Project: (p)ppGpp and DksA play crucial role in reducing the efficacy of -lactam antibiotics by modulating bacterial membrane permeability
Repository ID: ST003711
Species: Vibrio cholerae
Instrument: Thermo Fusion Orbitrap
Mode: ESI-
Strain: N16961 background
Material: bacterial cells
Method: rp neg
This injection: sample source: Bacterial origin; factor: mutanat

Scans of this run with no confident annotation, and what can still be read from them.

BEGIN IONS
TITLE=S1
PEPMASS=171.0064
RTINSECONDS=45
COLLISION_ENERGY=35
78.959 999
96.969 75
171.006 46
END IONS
[M-H]- of C3H9O6P; best candidate, uncertain: Glycerol 3-phosphate, O=P(O)(O)OCC(O)CO.
Peak formulas, by exact mass: 78.959 O3P- | 96.969 H2O4P- | 171.006 C3H8O6P- (precursor)
Ranked candidates for C3H9O6P [M-H]-: Glycerol 3-phosphate, O=P(O)(O)OCC(O)CO (0.53) | Glycerol 2-phosphate, O=P(O)(O)OC(CO)CO (0.23) | none of these (0.24)

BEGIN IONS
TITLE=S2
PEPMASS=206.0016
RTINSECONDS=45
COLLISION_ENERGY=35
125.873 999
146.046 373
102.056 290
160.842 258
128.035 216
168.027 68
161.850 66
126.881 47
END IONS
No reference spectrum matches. Formula: undetermined.

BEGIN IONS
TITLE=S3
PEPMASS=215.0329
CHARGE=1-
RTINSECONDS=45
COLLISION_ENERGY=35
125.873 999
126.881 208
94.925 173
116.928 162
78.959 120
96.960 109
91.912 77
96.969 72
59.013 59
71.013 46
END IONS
Likely inorganic or metal-containing ion.

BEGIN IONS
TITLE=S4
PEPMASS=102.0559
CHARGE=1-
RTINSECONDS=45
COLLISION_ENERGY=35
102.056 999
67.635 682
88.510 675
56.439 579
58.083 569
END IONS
Ion formula C4H8NO2-; adduct and structure open. Possibly formed in the source. Some main peaks are unassigned, so the spectrum may be mixed.

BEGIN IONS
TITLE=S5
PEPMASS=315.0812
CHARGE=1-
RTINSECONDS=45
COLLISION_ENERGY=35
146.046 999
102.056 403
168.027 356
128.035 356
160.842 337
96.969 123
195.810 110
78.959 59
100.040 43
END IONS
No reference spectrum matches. Formula: undetermined.

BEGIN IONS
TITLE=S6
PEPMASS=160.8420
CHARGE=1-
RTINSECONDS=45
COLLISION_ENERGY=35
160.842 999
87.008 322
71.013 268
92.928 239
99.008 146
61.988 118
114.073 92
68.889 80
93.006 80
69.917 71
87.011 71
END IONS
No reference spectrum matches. Formula: undetermined.

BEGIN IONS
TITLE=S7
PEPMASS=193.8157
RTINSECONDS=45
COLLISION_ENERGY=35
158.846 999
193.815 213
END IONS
Likely inorganic or metal-containing ion. A better scan would help confirm this.

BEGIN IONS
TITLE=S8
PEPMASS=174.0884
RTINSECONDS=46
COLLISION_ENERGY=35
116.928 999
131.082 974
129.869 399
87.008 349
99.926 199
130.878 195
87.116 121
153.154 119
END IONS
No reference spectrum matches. Formula: undetermined. Mass differences fit HNCO to 131.082.
